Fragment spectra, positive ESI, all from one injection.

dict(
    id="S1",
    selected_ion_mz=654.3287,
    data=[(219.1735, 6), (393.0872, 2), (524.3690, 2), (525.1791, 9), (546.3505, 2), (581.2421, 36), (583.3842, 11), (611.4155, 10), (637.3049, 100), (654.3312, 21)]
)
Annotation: Tentatively CC(C)(C)c1ccc(OP2(=O)OCC3(CO2)COP(=O)(Oc2ccc(C(C)(C)C)cc2C(C)(C)C)OC3)c(C(C)(C)C)c1 (C33H50O8P2, [M+NH4]+). Estimated probability 0.61. RT 2.5 min.
Peak formulas, by exact mass: 654.3312 precursor; 637.3049 C33H51O8P2+ loss of NH3; 581.2421 C29H43O8P2+ loss of C4H11N; 525.1791 C25H35O8P2+; 219.1735 C15H23O+
Chance of each structure for C33H50O8P2 [M+NH4]+: CC(C)(C)c1ccc(OP2(=O)OCC3(CO2)COP(=O)(Oc2ccc(C(C)(C)C)cc2C(C)(C)C)OC3)c(C(C)(C)C)c1 0.61; other 0.39

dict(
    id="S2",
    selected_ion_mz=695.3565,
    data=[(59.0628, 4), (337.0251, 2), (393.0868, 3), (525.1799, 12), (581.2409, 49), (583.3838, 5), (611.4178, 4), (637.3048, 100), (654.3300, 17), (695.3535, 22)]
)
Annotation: Best ion formula, uncertain: C35H57N2O8P2+. Another ion of the same compound would help confirm this. Estimated probability 0.73. RT 2.6 min.
Peak formulas, by exact mass: 695.3535 precursor; 654.3300 C33H54NO8P2+ loss of C2H3N; 637.3048 C33H51O8P2+ loss of C2H6N2; 581.2409 C29H43O8P2+; 525.1799 C25H35O8P2+

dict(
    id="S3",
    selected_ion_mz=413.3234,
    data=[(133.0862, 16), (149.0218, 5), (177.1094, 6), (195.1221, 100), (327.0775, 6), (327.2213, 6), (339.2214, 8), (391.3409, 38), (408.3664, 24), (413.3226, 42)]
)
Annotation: Best ion formula, uncertain: C22H46NaO5+. Another ion of the same compound would help confirm this. Estimated probability 0.66. RT 2.6 min.
Peak formulas, by exact mass: 413.3226 precursor; 195.1221 C8H19O5+

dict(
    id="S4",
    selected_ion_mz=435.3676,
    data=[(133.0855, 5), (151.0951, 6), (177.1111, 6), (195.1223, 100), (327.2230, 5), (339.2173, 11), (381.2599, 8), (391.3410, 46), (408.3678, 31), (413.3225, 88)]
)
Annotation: C24H51O6+; most likely C24H50O6 as [M+H]+. No structure assigned. Likely class: Organooxygen compounds. A better scan would help confirm this. Estimated probability 0.84. RT 2.6 min.
Peak formulas, by exact mass: 391.3410 C22H47O5+ loss of C2H4O; 195.1223 C8H19O5+; 151.0951 C6H15O4+
Chance of each structure for C24H50O6 [M+H]+: CCCCCCCCCCCCCCOCCOCCOCCOCCOCCO 0.44; other 0.56

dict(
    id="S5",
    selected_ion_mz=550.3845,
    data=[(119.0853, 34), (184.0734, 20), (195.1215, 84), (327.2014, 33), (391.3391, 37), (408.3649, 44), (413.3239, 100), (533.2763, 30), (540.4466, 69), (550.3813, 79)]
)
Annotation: Ion formula C28H57NO7P+; adduct and structure open. A better scan would help confirm this. RT 2.6 min.

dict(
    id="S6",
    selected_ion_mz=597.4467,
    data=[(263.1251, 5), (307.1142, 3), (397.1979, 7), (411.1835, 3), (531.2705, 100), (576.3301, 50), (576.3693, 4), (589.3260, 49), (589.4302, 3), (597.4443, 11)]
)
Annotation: Ion formula C36H62NaO5+; adduct and structure open. Another ion of the same compound would help confirm this. Some main peaks are unassigned, so the spectrum may be mixed. RT 2.7 min.

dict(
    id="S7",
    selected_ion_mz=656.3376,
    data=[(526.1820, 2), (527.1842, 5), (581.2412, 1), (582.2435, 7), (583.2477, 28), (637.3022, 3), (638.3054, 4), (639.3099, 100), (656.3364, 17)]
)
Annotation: Best ion formula, uncertain: C33H54NO8P2+. The selected precursor is its M+2 isotope peak. Estimated probability 0.66. RT 2.7 min.

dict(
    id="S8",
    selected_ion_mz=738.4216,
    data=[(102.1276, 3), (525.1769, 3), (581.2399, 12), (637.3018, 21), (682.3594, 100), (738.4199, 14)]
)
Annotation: Neutral losses: C4H8 to 682.3594. Ranked ion formulas (unconfirmed): C35H64NO15+ (score 0.11, explains 100%). RT 2.8 min.

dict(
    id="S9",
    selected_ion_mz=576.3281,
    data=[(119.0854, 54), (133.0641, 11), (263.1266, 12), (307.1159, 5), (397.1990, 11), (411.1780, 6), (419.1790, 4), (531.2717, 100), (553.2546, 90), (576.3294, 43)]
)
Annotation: Neutral losses: C2H7N to 531.2717. Small ions: 119.0854 C9H11+. RT 2.8 min.

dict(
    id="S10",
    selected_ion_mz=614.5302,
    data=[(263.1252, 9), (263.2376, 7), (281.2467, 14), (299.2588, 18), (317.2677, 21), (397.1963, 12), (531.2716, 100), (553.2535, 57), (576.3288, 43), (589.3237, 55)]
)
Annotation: Best ion formula, uncertain: C36H72NO6+. Some main peaks are unassigned, so the spectrum may be mixed. RT 2.8 min.

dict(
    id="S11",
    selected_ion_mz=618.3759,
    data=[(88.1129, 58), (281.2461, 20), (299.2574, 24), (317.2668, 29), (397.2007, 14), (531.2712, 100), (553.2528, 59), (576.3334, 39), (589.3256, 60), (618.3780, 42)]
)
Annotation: Neutral losses: C3H6 to 576.3334. Small ions: 88.1129 C5H14N+. RT 2.8 min.

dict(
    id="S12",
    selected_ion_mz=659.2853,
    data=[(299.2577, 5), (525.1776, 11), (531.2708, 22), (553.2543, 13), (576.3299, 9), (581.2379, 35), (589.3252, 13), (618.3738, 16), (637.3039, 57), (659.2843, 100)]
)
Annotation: Best ion formula, uncertain: C33H50NaO8P2+. Another ion of the same compound would help confirm this. RT 2.9 min.

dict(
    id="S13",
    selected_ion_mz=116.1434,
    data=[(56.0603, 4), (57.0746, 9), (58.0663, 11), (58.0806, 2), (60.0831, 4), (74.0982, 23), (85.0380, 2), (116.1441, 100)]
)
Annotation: Best ion formula, uncertain: C7H18N+. The call may need more than this one scan. RT 2.9 min.

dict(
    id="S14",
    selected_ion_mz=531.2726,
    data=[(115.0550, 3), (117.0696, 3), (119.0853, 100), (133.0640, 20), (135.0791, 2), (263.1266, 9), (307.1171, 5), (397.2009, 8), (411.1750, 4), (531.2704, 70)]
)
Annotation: Best ion formula, uncertain: C33H39O6+. Another ion of the same compound would help confirm this. Estimated probability 0.74. RT 2.9 min.
Peak formulas, by exact mass: 531.2704 precursor; 397.2009 C24H29O5+; 307.1171 C16H19O6+; 263.1266 C15H19O4+; 133.0640 C9H9O+; 119.0853 C9H11+

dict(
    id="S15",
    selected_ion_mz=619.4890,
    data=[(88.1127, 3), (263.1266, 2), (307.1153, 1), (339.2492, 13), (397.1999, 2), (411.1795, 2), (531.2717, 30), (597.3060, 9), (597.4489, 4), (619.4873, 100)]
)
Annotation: Best ion formula, uncertain: C36H68NaO6+. Another ion of the same compound would help confirm this. RT 3.0 min.

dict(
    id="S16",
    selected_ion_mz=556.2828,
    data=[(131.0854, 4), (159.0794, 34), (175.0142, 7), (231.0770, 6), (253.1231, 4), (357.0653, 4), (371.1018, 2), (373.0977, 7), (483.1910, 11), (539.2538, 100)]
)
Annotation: Neutral losses: NH3 to 539.2538. Ranked ion formulas (unconfirmed): C30H42N3O5S+ (score 0.20, explains 92%); C30H39FN3O6+ (score 0.15, explains 95%). RT 3.0 min.

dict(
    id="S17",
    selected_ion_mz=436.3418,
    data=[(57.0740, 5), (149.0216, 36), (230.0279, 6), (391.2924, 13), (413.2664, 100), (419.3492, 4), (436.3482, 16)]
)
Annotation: Ion formula C26H46NO4+; adduct and structure open. A better scan would help confirm this. Some main peaks are unassigned, so the spectrum may be mixed. RT 3.1 min.

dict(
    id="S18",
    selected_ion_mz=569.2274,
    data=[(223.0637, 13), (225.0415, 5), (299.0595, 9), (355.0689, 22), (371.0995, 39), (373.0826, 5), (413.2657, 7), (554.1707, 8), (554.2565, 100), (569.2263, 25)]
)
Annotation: Best ion formula, uncertain: C33H38KO6+. Another ion of the same compound would help confirm this. Some main peaks are unassigned, so the spectrum may be mixed. RT 3.1 min.

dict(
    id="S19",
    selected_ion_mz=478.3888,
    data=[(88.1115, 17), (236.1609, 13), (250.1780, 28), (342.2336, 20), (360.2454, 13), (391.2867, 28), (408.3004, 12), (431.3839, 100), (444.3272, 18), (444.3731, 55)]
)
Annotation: Best ion formula, uncertain: C29H52NO4+. A better scan would help confirm this. Some main peaks are unassigned, so the spectrum may be mixed. RT 3.1 min.

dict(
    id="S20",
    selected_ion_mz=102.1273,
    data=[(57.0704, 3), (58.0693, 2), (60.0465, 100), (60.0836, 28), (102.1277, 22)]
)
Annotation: Best ion formula, uncertain: C6H16N+. Some main peaks are unassigned, so the spectrum may be mixed. RT 3.2 min.

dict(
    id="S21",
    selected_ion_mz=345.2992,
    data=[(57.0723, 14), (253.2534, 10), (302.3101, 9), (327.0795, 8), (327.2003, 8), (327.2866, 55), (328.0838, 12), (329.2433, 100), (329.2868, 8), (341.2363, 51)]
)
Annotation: Ion formula C20H41O4+; adduct and structure open. Some main peaks are unassigned, so the spectrum may be mixed. RT 3.2 min.

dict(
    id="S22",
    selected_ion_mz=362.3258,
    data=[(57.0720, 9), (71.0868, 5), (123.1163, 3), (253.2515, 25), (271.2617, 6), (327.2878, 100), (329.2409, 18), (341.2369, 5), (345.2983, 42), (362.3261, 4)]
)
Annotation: Likely the lipid MG 17:0 (C20H40O4, [M+NH4]+). Estimated probability 0.82. RT 3.2 min.
Peak formulas, by exact mass: 362.3261 precursor; 345.2983 C20H41O4+ loss of NH3; 327.2878 C20H39O3+ loss of H2O + NH3; 271.2617 C17H35O2+ loss of C3H9NO2; 253.2515 C17H33O+

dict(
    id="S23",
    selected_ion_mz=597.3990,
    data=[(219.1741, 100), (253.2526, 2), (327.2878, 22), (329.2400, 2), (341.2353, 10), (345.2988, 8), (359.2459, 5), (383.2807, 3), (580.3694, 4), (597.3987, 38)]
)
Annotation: Tentatively Cn1c(=O)n(Cc2cc(C(C)(C)C)c(O)c(C(C)(C)C)c2)c(=O)n(Cc2cc(C(C)(C)C)c(O)c(C(C)(C)C)c2)c1=O (C34H49N3O5, [M+NH4]+). Likely class: Benzene and substituted derivatives. Estimated probability 0.64. RT 3.2 min.
Peak formulas, by exact mass: 597.3987 precursor; 341.2353 C20H29N4O+; 327.2878 C20H39O3+; 219.1741 C15H23O+
Chance of each structure for C34H49N3O5 [M+NH4]+: Cn1c(=O)n(Cc2cc(C(C)(C)C)c(O)c(C(C)(C)C)c2)c(=O)n(Cc2cc(C(C)(C)C)c(O)c(C(C)(C)C)c2)c1=O 0.64; other 0.36

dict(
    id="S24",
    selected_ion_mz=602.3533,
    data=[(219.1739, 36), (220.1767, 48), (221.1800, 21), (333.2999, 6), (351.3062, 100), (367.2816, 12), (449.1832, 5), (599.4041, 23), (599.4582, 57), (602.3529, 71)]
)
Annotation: Likely Cn1c(=O)n(Cc2cc(C(C)(C)C)c(O)c(C(C)(C)C)c2)c(=O)n(Cc2cc(C(C)(C)C)c(O)c(C(C)(C)C)c2)c1=O (C34H49N3O5, [M+Na]+). A better scan would help confirm this. Estimated probability 0.72. RT 3.2 min.
Peak formulas, by exact mass: 602.3529 precursor; 351.3062 C26H39+; 333.2999 C19H41O4+; 220.1767 C11H23N3Na+; 219.1739 C15H23O+ from *Cc1cc(C(C)(C)C)c(O)c(C(C)(C)C)c1
Chance of each structure for C34H49N3O5 [M+Na]+: Cn1c(=O)n(Cc2cc(C(C)(C)C)c(O)c(C(C)(C)C)c2)c(=O)n(Cc2cc(C(C)(C)C)c(O)c(C(C)(C)C)c2)c1=O 0.72; other 0.28

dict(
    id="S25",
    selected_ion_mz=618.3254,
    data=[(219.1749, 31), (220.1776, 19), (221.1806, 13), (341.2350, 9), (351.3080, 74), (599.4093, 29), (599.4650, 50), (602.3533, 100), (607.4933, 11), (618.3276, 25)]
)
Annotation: Best ion formula, uncertain: C34H49KN3O5+. Another ion of the same compound would help confirm this. Some main peaks are unassigned, so the spectrum may be mixed. RT 3.2 min.

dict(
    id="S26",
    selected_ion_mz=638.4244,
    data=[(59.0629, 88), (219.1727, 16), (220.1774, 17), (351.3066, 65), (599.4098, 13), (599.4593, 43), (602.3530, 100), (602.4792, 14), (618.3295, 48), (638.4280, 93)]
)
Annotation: Best ion formula, uncertain: C36H56N5O5+. Another ion of the same compound would help confirm this. Some main peaks are unassigned, so the spectrum may be mixed. RT 3.2 min.

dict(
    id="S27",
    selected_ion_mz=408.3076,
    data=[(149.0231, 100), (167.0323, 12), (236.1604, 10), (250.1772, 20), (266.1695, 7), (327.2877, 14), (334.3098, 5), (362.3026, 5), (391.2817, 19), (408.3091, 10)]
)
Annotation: C24H42NO4+; most likely C24H38O4 as [M+NH4]+. No structure assigned. Likely class: Benzene and substituted derivatives. Estimated probability 0.83. RT 3.4 min.
Peak formulas, by exact mass: 408.3091 precursor; 391.2817 C24H39O4+ loss of NH3; 362.3026 C23H40NO2+ loss of CH2O2; 334.3098 C22H40NO+ loss of C2H2O3; 327.2877 C20H39O3+ loss of C4H3NO; 167.0323 C8H7O4+; 149.0231 C8H5O3+
Chance of each structure for C24H38O4 [M+NH4]+: Bis(2-ethylhexyl) terephthalate, CCCCC(CC)COC(=O)c1ccc(C(=O)OCC(CC)CCCC)cc1 0.30; bis(2-ethylhexyl) benzene-1,3-dicarboxylate, CCCCC(CC)COC(=O)c1cccc(C(=O)OCC(CC)CCCC)c1 0.09; dioctyl benzene-1,4-dicarboxylate, CCCCCCCCOC(=O)c1ccc(C(=O)OCCCCCCCC)cc1 0.06; bis(6-methylheptyl) benzene-1,3-dicarboxylate, CC(C)CCCCCOC(=O)c1cccc(C(=O)OCCCCCC(C)C)c1 0.04; dioctyl benzene-1,3-dicarboxylate, CCCCCCCCOC(=O)c1cccc(C(=O)OCCCCCCCC)c1 0.04; other 0.47

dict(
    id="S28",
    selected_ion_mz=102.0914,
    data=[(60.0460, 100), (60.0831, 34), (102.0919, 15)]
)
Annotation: Best ion formula, uncertain: C5H12NO+. Some main peaks are unassigned, so the spectrum may be mixed. RT 3.4 min.

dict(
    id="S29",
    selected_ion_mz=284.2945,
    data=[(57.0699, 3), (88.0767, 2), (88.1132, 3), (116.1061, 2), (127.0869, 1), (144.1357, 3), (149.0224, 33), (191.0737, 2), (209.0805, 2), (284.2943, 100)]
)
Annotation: Best ion formula, uncertain: C18H38NO+. RT 3.5 min.

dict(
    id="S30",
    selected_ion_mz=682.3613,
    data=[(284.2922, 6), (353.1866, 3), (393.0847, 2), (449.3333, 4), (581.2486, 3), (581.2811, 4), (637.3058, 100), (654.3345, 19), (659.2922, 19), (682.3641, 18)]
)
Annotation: Neutral losses: C2H4 to 654.3345, C2H7N to 637.3058. RT 3.5 min.

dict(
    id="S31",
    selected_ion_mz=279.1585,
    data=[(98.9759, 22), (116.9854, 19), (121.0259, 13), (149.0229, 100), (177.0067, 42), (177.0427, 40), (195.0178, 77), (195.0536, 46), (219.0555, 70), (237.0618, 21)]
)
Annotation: C16H23O4+; most likely C16H22O4 as [M+H]+. No structure assigned. Some main peaks are unassigned, so the spectrum may be mixed. RT 3.5 min.

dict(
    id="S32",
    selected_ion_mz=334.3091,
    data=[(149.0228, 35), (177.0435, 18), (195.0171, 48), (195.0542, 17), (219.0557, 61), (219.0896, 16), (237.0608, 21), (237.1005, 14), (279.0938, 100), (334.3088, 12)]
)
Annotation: Best ion formula, uncertain: C22H40NO+. A better scan would help confirm this. Some main peaks are unassigned, so the spectrum may be mixed. RT 3.5 min.

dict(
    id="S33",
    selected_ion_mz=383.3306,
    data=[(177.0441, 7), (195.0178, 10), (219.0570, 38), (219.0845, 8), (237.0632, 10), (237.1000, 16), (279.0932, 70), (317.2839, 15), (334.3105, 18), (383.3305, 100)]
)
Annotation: Best ion formula, uncertain: C27H43O+. The call may need more than this one scan. Some main peaks are unassigned, so the spectrum may be mixed. RT 3.5 min.

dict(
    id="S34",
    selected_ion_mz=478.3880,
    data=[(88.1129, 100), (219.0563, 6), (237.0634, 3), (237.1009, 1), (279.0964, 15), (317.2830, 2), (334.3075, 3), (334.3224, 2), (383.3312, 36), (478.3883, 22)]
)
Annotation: Best ion formula, uncertain: C29H52NO4+. A better scan would help confirm this. Estimated probability 0.81. RT 3.5 min.
Peak formulas, by exact mass: 478.3883 precursor; 383.3312 C27H43O+ loss of C2H9NO3; 88.1129 C5H14N+

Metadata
Sample origin: Homo sapiens
Material: plasma
Dataset: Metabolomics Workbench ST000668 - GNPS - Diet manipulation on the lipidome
